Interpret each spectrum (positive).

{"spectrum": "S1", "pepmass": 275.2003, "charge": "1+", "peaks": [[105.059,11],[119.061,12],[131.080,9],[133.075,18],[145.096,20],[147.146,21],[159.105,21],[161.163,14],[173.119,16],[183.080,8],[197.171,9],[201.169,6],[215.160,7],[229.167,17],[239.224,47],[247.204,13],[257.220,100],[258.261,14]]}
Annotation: Ion formula C18H27O2+; adduct and structure open. Another ion of the same compound would help confirm this. Much of the strong signal is not assigned to this ion. Retention time: 30.0 min. CE 35.

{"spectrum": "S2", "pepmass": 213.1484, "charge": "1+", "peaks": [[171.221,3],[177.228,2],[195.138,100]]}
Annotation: Tentative composition C12H21O3+. (p = 0.79). Retention time: 31.4 min. CE 35.
Peaks:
- 195.138 C12H19O2+ (loss of H2O)

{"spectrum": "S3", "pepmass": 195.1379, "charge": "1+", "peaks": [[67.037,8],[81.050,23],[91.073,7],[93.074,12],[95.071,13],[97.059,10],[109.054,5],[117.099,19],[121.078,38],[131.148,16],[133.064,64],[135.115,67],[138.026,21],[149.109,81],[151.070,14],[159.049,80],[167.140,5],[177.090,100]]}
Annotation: Tentative composition C12H19O2+. Another ion of the same compound would help confirm this. Much of the strong signal is not assigned to this ion. Retention time: 31.4 min. CE 35.

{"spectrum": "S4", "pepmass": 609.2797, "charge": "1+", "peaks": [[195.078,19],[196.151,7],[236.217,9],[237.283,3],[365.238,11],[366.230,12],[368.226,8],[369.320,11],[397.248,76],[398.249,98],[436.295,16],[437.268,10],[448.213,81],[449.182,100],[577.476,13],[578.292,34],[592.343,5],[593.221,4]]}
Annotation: [M+H]+ of C33H40N2O9; best candidate, uncertain: Reserpine, COC(=O)C1C2CC3c4[nH]c5cc(OC)ccc5c4CCN3CC2CC(OC(=O)c2cc(OC)c(OC)c(OC)c2)C1OC. This scan alone may not settle the call. (p = 0.51). Retention time: 31.9 min. CE 35.
Structure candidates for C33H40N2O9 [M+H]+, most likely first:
- Reserpine, COC(=O)C1C2CC3c4[nH]c5cc(OC)ccc5c4CCN3CC2CC(OC(=O)c2cc(OC)c(OC)c(OC)c2)C1OC: 0.51
- Methoserpidine, COC(=O)C1C2CC3c4[nH]c5ccc(OC)cc5c4CCN3CC2CC(OC(=O)c2cc(OC)c(OC)c(OC)c2)C1OC: 0.12
- other: 0.37
Peaks:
- 195.078 C9H11N2O3+
- 397.248 C24H33N2O3+
- 398.249 C28H32NO+
- 448.213 C27H30NO5+
- 449.182 C23H29O9+

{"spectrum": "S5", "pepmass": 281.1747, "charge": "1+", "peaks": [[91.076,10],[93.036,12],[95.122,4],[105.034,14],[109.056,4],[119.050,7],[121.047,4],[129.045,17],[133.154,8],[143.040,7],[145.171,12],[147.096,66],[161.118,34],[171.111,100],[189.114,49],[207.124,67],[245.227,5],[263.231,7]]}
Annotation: Tentative composition C16H25O4+. This spectrum alone may not be enough to confirm it. Much of the strong signal is not assigned to this ion. Retention time: 32.6 min. CE 35.

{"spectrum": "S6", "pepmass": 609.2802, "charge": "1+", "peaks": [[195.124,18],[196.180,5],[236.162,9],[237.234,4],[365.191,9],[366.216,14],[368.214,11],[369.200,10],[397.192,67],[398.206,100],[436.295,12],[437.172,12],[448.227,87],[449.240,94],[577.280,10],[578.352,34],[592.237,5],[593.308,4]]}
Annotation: [M+H]+ of C33H40N2O9; best candidate, uncertain: Reserpine, COC(=O)C1C2CC3c4[nH]c5cc(OC)ccc5c4CCN3CC2CC(OC(=O)c2cc(OC)c(OC)c(OC)c2)C1OC. This scan alone may not settle the call. (p = 0.58). Retention time: 33.2 min. CE 35.
Structure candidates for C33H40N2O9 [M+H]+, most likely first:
- Reserpine, COC(=O)C1C2CC3c4[nH]c5cc(OC)ccc5c4CCN3CC2CC(OC(=O)c2cc(OC)c(OC)c(OC)c2)C1OC: 0.58
- Methoserpidine, COC(=O)C1C2CC3c4[nH]c5ccc(OC)cc5c4CCN3CC2CC(OC(=O)c2cc(OC)c(OC)c(OC)c2)C1OC: 0.07
- other: 0.35
Peaks:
- 195.124 C8H19O5+
- 237.234 C15H29N2+
- 369.200 C18H29N2O6+
- 437.172 C24H25N2O6+
- 448.227 C31H30NO2+

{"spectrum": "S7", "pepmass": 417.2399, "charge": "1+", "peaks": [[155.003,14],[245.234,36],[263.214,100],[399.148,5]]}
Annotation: Tentatively the lipid LPA 18:2 (C21H39O7P, [M+H-H2O]+). Another ion of the same compound would help confirm this. (p = 0.64). Retention time: 34.0 min. CE 35.

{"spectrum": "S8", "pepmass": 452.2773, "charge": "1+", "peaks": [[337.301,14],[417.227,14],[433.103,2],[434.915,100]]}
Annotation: Tentative composition C21H43NO7P+. Another ion of the same compound would help confirm this. Much of the strong signal is not assigned to this ion. Retention time: 34.2 min. CE 35.

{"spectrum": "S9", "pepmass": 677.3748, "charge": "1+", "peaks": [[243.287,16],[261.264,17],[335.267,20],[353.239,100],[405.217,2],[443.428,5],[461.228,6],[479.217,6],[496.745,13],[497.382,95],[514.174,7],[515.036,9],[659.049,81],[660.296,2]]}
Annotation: Tentative composition C33H57O14+. This scan alone may not settle the call. Much of the strong signal is not assigned to this ion. Retention time: 36.4 min. CE 35.

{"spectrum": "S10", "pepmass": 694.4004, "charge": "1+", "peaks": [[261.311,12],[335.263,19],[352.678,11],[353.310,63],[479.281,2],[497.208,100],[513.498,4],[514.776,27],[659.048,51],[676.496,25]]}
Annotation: Tentative composition C33H60NO14+. Another ion of the same compound would help confirm this. (p = 0.68). Retention time: 36.4 min. CE 35.

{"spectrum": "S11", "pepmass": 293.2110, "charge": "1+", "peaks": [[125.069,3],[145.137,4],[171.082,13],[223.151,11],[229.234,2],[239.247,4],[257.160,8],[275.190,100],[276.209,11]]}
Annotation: Ion formula C18H29O3+; adduct and structure open. Another ion of the same compound would help confirm this. Much of the strong signal is not assigned to this ion. Retention time: 37.5 min. CE 35.

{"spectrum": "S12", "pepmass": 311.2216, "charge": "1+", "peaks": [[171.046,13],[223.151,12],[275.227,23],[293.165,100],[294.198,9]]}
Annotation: Ion formula C18H31O4+; adduct and structure open. This scan alone may not settle the call. Much of the strong signal is not assigned to this ion. Retention time: 37.5 min. CE 35.

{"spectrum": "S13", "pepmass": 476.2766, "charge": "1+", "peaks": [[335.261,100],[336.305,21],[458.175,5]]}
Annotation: Tentative composition C23H43NO7P+. This scan alone may not settle the call. (p = 0.75). Retention time: 37.9 min. CE 35.
Peaks:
- 335.261 C21H35O3+

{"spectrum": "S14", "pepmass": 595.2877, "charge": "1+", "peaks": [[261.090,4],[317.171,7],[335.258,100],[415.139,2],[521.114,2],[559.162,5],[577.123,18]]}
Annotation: Tentatively the lipid LPI 18:3 (C27H47O12P, [M+H]+). (p = 0.55). Retention time: 39.2 min. CE 35.
Peaks:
- 317.171 C12H30O7P+
- 335.258 C21H35O3+

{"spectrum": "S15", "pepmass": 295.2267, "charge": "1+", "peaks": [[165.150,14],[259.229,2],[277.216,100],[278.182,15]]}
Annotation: Tentative composition C18H31O3+. (p = 0.70). Retention time: 39.3 min. CE 35.
Peaks:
- 277.216 C18H29O2+ (loss of H2O)

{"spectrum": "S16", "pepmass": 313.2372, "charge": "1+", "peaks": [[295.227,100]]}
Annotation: Tentative composition C18H33O4+. (p = 0.78). Retention time: 39.3 min. CE 35.
Peaks:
- 295.227 C18H31O3+ (loss of H2O)

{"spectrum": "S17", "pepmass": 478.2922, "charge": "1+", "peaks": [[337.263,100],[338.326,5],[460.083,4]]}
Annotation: Tentative composition C23H45NO7P+. This scan alone may not settle the call. (p = 0.71). Retention time: 40.4 min. CE 35.

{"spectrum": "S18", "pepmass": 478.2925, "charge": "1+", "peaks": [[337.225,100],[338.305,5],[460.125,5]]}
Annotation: Tentatively the lipid LPE 18:2 (C23H44NO7P, [M+H]+). This scan alone may not settle the call. (p = 0.67). Retention time: 40.5 min. CE 35.
Peaks:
- 338.305 C21H40NO2+

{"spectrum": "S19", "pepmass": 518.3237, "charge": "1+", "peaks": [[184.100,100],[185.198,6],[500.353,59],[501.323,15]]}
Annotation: Tentatively the lipid LPC 18:3 (C26H48NO7P, [M+H]+). This scan alone may not settle the call. (p = 0.67). Retention time: 40.7 min. CE 35.

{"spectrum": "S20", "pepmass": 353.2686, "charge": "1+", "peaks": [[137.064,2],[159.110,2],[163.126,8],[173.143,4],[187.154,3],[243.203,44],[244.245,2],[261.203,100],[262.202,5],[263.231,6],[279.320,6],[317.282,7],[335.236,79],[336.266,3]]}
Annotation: Ion formula C21H37O4+; adduct and structure open. This scan alone may not settle the call. Much of the strong signal is not assigned to this ion. Retention time: 40.8 min. CE 35.

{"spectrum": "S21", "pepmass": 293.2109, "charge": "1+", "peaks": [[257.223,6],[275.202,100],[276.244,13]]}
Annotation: Ion formula C18H29O3+; adduct and structure open. This scan alone may not settle the call. (p = 0.94). Retention time: 41.6 min. CE 35.
Structure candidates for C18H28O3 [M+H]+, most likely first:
- 8-[3-oxo-2-[(E)-pent-2-enyl]cyclopenten-1-yl]octanoic acid, CCC=CCC1=C(CCCCCCCC(=O)O)CCC1=O: 0.15
- other: 0.85
Peaks:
- 275.202 C18H27O2+ (loss of H2O)

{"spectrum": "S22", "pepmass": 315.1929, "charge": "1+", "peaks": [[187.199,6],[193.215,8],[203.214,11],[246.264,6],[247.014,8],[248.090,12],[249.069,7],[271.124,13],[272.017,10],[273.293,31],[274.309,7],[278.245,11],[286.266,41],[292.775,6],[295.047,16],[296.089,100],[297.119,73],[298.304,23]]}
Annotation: Tentative composition C18H28NaO3+. Another ion of the same compound would help confirm this. Much of the strong signal is not assigned to this ion. Retention time: 41.6 min. CE 35.

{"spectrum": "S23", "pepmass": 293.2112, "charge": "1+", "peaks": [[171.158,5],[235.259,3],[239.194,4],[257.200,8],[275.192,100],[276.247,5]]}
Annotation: Ion formula C18H29O3+; adduct and structure open. This scan alone may not settle the call. Much of the strong signal is not assigned to this ion. Retention time: 42.3 min. CE 35.

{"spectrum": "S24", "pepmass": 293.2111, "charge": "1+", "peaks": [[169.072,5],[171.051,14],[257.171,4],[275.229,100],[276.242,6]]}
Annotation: Tentative composition C18H29O3+. This scan alone may not settle the call. Much of the strong signal is not assigned to this ion. Retention time: 43.5 min. CE 35.

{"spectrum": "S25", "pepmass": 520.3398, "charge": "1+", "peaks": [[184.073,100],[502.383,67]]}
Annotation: Tentative composition C26H51NO7P+. This scan alone may not settle the call. (p = 0.82). Retention time: 45.0 min. CE 35.
Peaks:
- 184.073 C5H15NO4P+

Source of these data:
Listed for the study as a whole: Jatropha curcas, blank sample
Mass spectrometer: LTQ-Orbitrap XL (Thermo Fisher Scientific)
Run details: tissue: fruit; dev stage: stage 2; isolate: KDRI2022_SE15_JC0002
Title: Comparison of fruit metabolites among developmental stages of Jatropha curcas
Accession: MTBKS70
